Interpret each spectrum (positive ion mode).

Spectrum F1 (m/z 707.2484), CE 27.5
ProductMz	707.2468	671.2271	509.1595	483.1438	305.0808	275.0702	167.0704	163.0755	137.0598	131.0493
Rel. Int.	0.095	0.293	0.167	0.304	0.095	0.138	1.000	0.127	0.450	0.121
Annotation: Neutral losses: 2 H2O to 671.2271. Ranked ion formulas (unconfirmed): C41H39O11+ (94% of fragment height). If right, neutral C41H38O11, [M+H]+. Under C41H39O11+: assigned ions: 671.2271 C41H35O9+, 509.1595 C31H25O7+, 483.1438 C29H23O7+, 305.0808 C19H13O4+, 275.0702 C18H11O3+, 167.0704 C9H11O3+, 163.0755 C10H11O2+, 137.0598 C8H9O2+, 131.0493 C9H7O+.

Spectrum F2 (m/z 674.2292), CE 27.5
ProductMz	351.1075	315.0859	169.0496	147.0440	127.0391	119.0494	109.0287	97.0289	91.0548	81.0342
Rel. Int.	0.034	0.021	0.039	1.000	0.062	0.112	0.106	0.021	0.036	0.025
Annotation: Tentatively CC(=O)OCC1OC(CO)(OC2OC(COC(C)=O)C(OC(C)=O)C(OC(C)=O)C2O)C(OC(=O)C=Cc2ccc(O)cc2)C1O or a related isomer (C29H36O17, [M+NH4]+). Likely class: Carboxylic acids and derivatives. Confidence 0.53.
Fragment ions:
147.0440 C9H7O2+
127.0391 C6H7O3+
119.0494 C8H7O+
109.0287 C6H5O2+

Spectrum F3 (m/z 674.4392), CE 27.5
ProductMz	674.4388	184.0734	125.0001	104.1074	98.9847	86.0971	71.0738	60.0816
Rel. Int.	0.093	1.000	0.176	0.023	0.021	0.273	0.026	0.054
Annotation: Ion formula probably C35H65NO9P+. Likely class: Glycerophospholipids. Confidence 0.90.
Fragment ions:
674.4388 C35H65NO9P+ precursor
184.0734 C5H15NO4P+
125.0001 C2H6O4P+
86.0971 C5H12N+
60.0816 C3H10N+

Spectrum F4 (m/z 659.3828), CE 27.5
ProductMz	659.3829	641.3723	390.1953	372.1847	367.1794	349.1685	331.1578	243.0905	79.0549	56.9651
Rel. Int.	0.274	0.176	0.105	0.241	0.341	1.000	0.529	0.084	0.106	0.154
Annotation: Neutral losses: H2O to 641.3723. By mass alone: 79.0549 C6H7+. Ranked ion formulas (unconfirmed): C37H56ClN2O6+ (86% of fragment height).

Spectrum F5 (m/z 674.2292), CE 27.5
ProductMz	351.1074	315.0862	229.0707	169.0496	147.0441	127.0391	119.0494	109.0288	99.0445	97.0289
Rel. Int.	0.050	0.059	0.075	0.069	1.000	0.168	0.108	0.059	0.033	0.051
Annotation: Tentatively CC(=O)OCC1OC(CO)(OC2OC(COC(C)=O)C(OC(C)=O)C(OC(C)=O)C2O)C(OC(=O)C=Cc2ccc(O)cc2)C1O or a related isomer (C29H36O17, [M+NH4]+). Likely class: Carboxylic acids and derivatives. Confidence 0.53.
Fragment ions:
351.1074 C17H19O8+
315.0862 C17H15O6+
229.0707 C10H13O6+
169.0496 C8H9O4+
147.0441 C9H7O2+
127.0391 C6H7O3+
119.0494 C8H7O+
109.0288 C6H5O2+
97.0289 C5H5O2+

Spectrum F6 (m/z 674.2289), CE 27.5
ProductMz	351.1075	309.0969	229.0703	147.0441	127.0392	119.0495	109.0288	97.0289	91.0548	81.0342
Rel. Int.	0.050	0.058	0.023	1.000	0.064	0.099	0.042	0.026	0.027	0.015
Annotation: Tentatively CC(=O)OCC1OC(CO)(OC2OC(COC(C)=O)C(OC(C)=O)C(OC(C)=O)C2O)C(OC(=O)C=Cc2ccc(O)cc2)C1O or a related isomer (C29H36O17, [M+NH4]+). Likely class: Carboxylic acids and derivatives. Confidence 0.53.
Fragment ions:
351.1075 C17H19O8+
309.0969 C15H17O7+
147.0441 C9H7O2+
127.0392 C6H7O3+
119.0495 C8H7O+
109.0288 C6H5O2+

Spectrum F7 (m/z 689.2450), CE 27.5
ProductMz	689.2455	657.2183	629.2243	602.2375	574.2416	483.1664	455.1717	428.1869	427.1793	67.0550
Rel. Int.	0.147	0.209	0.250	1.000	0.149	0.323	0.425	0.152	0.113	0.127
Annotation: Ion formula probably C35H37N4O11+. Confidence 0.81.
Fragment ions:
689.2455 C35H37N4O11+ precursor
657.2183 C34H33N4O10+ (CH4O lost)
629.2243 C33H33N4O9+ (C2H4O2 lost)
574.2416 C31H34N4O7+•
428.1869 C27H26NO4+
67.0550 C5H7+

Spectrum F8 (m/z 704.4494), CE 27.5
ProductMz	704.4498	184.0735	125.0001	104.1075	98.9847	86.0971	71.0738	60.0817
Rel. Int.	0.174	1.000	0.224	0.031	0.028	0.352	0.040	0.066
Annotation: A weak lead: PC 28:3;O2, C36H66NO10P, [M+H]+. Confidence 0.66.
Fragment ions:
704.4498 C36H67NO10P+ precursor
184.0735 C5H15NO4P+
125.0001 C2H6O4P+
86.0971 C5H12N+
60.0817 C3H10N+

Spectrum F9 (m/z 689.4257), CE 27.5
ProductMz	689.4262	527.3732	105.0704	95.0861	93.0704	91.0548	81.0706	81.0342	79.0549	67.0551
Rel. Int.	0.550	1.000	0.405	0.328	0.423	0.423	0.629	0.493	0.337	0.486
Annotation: Neutral losses: C6H10O5 to 527.3732. Ranked ion formulas (unconfirmed): C39H61O10+ (86% of fragment height). If right, neutral C39H60O10, [M+H]+. Under C39H61O10+: peaks explained: 527.3732 C33H51O5+, 105.0704 C8H9+, 95.0861 C7H11+, 93.0704 C7H9+, 91.0548 C7H7+, 81.0706 C6H9+, 81.0342 C5H5O+, 79.0549 C6H7+, 67.0551 C5H7+.

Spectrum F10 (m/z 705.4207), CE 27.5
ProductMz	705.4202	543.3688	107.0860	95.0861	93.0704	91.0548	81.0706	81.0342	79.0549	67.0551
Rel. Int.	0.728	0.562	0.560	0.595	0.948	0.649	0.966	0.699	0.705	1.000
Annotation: Neutral losses: C6H10O5 to 543.3688. By mass alone: 107.0860 C8H11+, 95.0861 C7H11+, 93.0704 C7H9+, 91.0548 C7H7+, 81.0706 C6H9+, 81.0342 C5H5O+, 79.0549 C6H7+.

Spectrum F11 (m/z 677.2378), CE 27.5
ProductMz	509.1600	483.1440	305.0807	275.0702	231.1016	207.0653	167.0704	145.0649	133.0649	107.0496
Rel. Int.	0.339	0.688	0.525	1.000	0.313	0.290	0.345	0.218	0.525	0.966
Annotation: Ranked ion formulas (unconfirmed): C40H37O10+ (97% of fragment height). If right, neutral C40H36O10, [M+H]+. Under C40H37O10+: fragment formulas: 509.1600 C31H25O7+, 483.1440 C29H23O7+, 305.0807 C19H13O4+, 275.0702 C18H11O3+, 231.1016 C14H15O3+, 207.0653 C11H11O4+, 167.0704 C9H11O3+, 145.0649 C10H9O+, 133.0649 C9H9O+, 107.0496 C7H7O+.

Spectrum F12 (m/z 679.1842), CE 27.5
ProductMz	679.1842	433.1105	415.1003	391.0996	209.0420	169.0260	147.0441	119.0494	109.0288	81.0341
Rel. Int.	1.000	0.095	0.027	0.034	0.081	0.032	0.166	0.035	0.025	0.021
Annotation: Tentatively CC(=O)OCC1OC(OC2(COC(C)=O)OC(CO)C(O)C2OC(=O)C=Cc2ccc(O)cc2)C(OC(C)=O)C(OC(C)=O)C1O or a related isomer (C29H36O17, [M+Na]+). Likely class: Carboxylic acids and derivatives. Confidence 0.51.
Fragment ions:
679.1842 C29H36NaO17+ precursor
433.1105 C19H22NaO10+
415.1003 C19H20NaO9+
391.0996 C17H20NaO9+
209.0420 C8H10NaO5+
169.0260 C9H6NaO2+
147.0441 C9H7O2+
119.0494 C8H7O+
109.0288 C6H5O2+
81.0341 C5H5O+

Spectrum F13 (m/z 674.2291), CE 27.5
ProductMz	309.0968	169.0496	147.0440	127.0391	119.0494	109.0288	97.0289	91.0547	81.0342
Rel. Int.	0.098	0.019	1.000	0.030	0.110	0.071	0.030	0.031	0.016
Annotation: Tentatively CC(=O)OCC1OC(CO)(OC2OC(COC(C)=O)C(OC(C)=O)C(OC(C)=O)C2O)C(OC(=O)C=Cc2ccc(O)cc2)C1O or a related isomer (C29H36O17, [M+NH4]+). Likely class: Carboxylic acids and derivatives. Confidence 0.53.
Fragment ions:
309.0968 C15H17O7+
147.0440 C9H7O2+
119.0494 C8H7O+
109.0288 C6H5O2+

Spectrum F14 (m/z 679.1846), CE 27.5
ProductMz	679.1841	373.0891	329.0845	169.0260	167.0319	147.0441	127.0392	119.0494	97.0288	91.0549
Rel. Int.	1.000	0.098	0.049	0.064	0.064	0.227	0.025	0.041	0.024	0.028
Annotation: Tentatively CC(=O)OCC1OC(OC2(COC(C)=O)OC(CO)C(O)C2OC(=O)C=Cc2ccc(O)cc2)C(OC(C)=O)C(OC(C)=O)C1O or a related isomer (C29H36O17, [M+Na]+). Likely class: Carboxylic acids and derivatives. Confidence 0.52.
Fragment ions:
679.1841 C29H36NaO17+ precursor
373.0891 C17H18NaO8+
329.0845 C12H18NaO9+
169.0260 C9H6NaO2+
167.0319 C6H8NaO4+
147.0441 C9H7O2+
127.0392 C6H7O3+
119.0494 C8H7O+
97.0288 C5H5O2+
91.0549 C7H7+

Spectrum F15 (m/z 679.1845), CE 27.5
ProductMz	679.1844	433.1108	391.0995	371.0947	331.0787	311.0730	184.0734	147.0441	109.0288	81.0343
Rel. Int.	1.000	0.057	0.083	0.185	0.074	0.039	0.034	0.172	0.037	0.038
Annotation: Tentatively CC(=O)OCC1OC(OC2(COC(C)=O)OC(CO)C(O)C2OC(=O)C=Cc2ccc(O)cc2)C(OC(C)=O)C(OC(C)=O)C1O or a related isomer (C29H36O17, [M+Na]+). Likely class: Carboxylic acids and derivatives. Confidence 0.52.
Fragment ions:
679.1844 C29H36NaO17+ precursor
433.1108 C19H22NaO10+
371.0947 C14H20NaO10+
331.0787 C15H16NaO7+
184.0734 C9H12O4+•
147.0441 C9H7O2+
109.0288 C6H5O2+
81.0343 C5H5O+

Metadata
Study organism: Musa balbisiana
Instrument: Q Exactive
Study: Reference metabolome of Musa balbisiana, several tissues, redundant spectra removed
